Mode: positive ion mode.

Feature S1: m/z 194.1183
80.9923  5.9
84.9597  6.1
90.0447  6.6
98.9832  6.7
101.9499  9.0
102.9452  4.5
106.0480  7.4
107.0488  75.1 (C7H7O+ (C4H9NO lost))
107.1129  3.2
108.0525  16.0
135.0450  100.0 (C8H7O2+ (C3H9N lost))
136.0475  11.1
140.9770  5.1
149.9744  6.2
162.9010  5.3
163.9415  3.8
164.1151  5.3
164.9006  4.5
169.9737  9.3
188.9326  4.2
194.1145  24.2
Tentative composition C11H16NO2+. A better scan would help confirm this. Confidence 0.90. Elutes at 0.9 min.

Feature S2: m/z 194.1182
107.0489  70.8 (C7H7O+ (C4H9NO lost))
108.0508  3.9
135.0436  100.0 (C8H7O2+ (C3H9N lost))
136.0460  5.7
154.9449  3.1
169.1313  3.0
194.1152  13.4
Ion formula C11H16NO2+; adduct and structure open. A better scan would help confirm this. Confidence 0.97. Elutes at 2.2 min.

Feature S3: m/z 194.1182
79.0525  7.7
98.0610  5.8 (C5H8NO+ (C6H8O lost))
105.0464  7.7
107.0488  100.0 (C7H7O+ (C4H9NO lost))
118.9326  11.6
131.9213  9.6
134.9235  7.7
135.0442  71.2 (C8H7O2+ (C3H9N lost))
136.9497  6.2
136.9806  8.4
154.9371  12.5
158.9916  7.7
183.9135  5.7
188.9729  3.6
190.9395  8.6
194.1203  14.4
Ion formula C11H16NO2+; adduct and structure open. A better scan would help confirm this. Confidence 0.98. Elutes at 1.0 min.

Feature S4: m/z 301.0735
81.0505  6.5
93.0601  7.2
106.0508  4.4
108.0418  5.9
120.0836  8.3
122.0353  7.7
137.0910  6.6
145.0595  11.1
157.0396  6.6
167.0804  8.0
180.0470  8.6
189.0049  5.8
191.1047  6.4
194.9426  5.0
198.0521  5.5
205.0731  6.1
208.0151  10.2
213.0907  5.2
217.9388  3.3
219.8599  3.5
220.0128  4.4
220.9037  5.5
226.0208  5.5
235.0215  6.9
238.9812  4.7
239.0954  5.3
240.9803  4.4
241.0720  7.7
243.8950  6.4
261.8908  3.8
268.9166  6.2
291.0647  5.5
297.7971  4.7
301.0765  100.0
Tentative composition C14H13N4O2S+. A better scan would help confirm this. Elutes at 2.7 min.

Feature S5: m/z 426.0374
82.9432  4.2
90.9771  4.2
92.0490  17.7 (C6H6N+)
108.0434  3.5
109.0459  6.9
115.0094  4.2
115.9662  3.6
116.0298  17.7
140.0152  6.2
156.0108  100.0 (C6H6NO2S+)
156.0806  13.9 (C11H10N+)
157.0150  9.0
158.0087  5.6 (C6H8NS2+)
166.0670  7.0
172.1122  3.5
172.8692  5.3
174.9968  3.7
183.0910  3.6
245.8797  6.2
247.0511  5.0
262.8370  4.6
266.9838  4.0
267.8866  4.2
281.3460  3.5
291.0285  3.7
292.9558  4.3
304.8497  3.6
307.1152  4.0
311.0187  17.0
329.0320  6.3
350.7774  3.5
368.0844  3.5
374.2271  3.7
380.2353  3.5
388.8418  4.4
392.8853  3.7
C15H16N5O4S3+; most likely C15H15N5O4S3 as [M+H]+. No structure assigned. A better scan would help confirm this. Confidence 0.80. Elutes at 3.4 min.
Chance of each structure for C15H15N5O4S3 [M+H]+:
- 16% Cc1nnc(NS(=O)(=O)c2ccc(NS(=O)(=O)c3ccc(N)cc3)cc2)s1 (in silico)
- 84% not listed

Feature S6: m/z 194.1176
77.0370  4.0
107.0489  78.4 (C7H7O+ (C4H9NO lost))
135.0444  100.0 (C8H7O2+ (C3H9N lost))
136.0467  11.4
194.1204  7.1
Ion formula C11H16NO2+; adduct and structure open. A better scan would help confirm this. Confidence 0.97. Elutes at 2.2 min.

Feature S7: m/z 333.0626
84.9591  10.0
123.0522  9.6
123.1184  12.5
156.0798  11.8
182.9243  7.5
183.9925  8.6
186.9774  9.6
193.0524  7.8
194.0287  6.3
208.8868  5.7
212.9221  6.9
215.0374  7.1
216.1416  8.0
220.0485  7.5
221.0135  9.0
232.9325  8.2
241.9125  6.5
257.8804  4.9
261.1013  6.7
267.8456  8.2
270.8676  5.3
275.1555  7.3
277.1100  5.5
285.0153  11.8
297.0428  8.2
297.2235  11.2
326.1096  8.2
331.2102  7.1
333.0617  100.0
Tentative composition C12H14N4NaO4S+. Another ion of the same compound would help confirm this. Elutes at 3.4 min.

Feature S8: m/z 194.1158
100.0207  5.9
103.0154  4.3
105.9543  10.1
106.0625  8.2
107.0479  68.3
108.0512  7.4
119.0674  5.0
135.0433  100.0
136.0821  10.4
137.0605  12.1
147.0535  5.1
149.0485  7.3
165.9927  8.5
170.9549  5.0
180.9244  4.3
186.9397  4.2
Mass differences fit C3H9N to 135.0433. Elutes at 3.1 min.

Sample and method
Acquired on: maXis
Preparation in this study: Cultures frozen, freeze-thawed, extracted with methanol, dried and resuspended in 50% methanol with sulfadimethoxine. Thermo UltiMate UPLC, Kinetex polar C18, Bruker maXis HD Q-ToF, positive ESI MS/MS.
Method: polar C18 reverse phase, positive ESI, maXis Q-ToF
Run type: pooled QC
Study: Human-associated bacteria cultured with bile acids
